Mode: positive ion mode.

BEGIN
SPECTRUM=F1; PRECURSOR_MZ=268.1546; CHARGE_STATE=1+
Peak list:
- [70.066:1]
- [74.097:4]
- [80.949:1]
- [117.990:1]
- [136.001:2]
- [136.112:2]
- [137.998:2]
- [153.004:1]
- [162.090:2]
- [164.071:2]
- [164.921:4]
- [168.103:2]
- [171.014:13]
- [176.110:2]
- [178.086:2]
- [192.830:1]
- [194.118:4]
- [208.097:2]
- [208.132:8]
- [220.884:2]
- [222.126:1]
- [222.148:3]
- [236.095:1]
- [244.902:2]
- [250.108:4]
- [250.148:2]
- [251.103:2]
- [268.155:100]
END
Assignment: Composition C14H22NO4+; not identified further. This scan alone may not settle the call. It comes off at 62 s.

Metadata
Source given for the study: environmental samples
Acquired on: Q Exactive
Material: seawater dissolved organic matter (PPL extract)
Method: LC-MS/MS positive mode, Q Exactive
Setting: shipboard incubation experiment
Study: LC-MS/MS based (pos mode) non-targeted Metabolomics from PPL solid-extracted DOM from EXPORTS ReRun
